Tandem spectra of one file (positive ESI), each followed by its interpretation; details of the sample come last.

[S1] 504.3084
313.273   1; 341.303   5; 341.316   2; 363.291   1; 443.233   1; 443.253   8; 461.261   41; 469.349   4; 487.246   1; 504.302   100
Formula candidates: C23H48NNaO7P+ (score 0.27, explains 61%). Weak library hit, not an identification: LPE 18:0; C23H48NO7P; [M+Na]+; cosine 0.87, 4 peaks. It comes off at 148 s.

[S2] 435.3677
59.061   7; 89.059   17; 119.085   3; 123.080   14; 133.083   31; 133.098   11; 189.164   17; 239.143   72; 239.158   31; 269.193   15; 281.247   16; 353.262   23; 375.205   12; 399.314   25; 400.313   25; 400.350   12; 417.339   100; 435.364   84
Low-mass fragments fit 89.059 C4H9O2+, 59.061 C2H7N2+. No formula scored well. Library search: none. It comes off at 153 s.

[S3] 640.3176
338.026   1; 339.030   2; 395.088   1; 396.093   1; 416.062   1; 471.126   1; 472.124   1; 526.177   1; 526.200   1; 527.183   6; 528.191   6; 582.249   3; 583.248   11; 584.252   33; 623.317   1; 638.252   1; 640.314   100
Neutral losses: C4H8 to 584.252. Formula candidates: C28H50NO15+ (score 0.64, explains 79%). Under C28H50NO15+: assigned ions: 584.252 C24H42NO15+, 528.191 C20H34NO15+. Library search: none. It comes off at 156 s.

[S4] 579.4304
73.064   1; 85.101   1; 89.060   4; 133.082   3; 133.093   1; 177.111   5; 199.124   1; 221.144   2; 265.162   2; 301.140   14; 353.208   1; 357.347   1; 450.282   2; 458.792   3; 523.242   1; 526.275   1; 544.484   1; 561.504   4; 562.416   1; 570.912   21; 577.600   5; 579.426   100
Low-mass fragments fit 89.060 C4H9O2+, 85.101 C6H13+. No formula scored well. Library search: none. It comes off at 160 s.

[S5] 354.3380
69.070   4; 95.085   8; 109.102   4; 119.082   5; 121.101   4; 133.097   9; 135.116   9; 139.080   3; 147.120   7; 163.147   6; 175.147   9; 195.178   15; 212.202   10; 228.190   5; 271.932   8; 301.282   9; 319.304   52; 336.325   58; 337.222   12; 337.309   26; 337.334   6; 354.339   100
Best ion formula, uncertain: C22H44NO2+. This spectrum alone may not be enough to confirm it. It comes off at 165 s.

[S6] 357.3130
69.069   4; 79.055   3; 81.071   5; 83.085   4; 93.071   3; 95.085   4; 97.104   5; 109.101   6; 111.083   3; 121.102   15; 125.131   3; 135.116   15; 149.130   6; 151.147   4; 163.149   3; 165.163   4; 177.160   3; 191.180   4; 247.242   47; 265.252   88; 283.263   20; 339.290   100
Low-mass fragments fit 135.116 C10H15+, 121.102 C9H13+, 109.101 C8H13+. No formula scored well. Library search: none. It comes off at 166 s.

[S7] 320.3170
89.061   41; 102.139   2; 107.071   100 = C4H11O3+; 125.063   3; 243.105   2; 278.920   2; 303.290   79 = C18H39O3+; 320.318   47 = precursor
Tentatively 2-(2-tetradecoxyethoxy)ethanol, CCCCCCCCCCCCCCOCCOCCO or a related isomer (C18H38O3, [M+NH4]+). (p = 0.62). It comes off at 168 s.
Ranked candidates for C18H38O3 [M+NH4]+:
2-(2-tetradecoxyethoxy)ethanol, CCCCCCCCCCCCCCOCCOCCO 0.62
none of these 0.38

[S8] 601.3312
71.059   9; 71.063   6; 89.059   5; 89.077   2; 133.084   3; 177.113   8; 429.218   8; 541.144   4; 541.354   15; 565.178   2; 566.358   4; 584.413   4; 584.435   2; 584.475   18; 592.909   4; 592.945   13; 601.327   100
Low-mass fragments fit 89.059 C4H9O2+, 71.059 C3H7N2+. No formula scored well. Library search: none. It comes off at 170 s.

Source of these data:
Organism or sample type: Homo sapiens
Treatment: oleic acid 200 uM
Genotype: GCKR wild-type overexpression
Method: positive mode QTOF lipidomics
Time: 24 h
Strain: HuH-7 Lok
Material: cultured hepatoma cells
Medium: delipidated serum DMEM
Study: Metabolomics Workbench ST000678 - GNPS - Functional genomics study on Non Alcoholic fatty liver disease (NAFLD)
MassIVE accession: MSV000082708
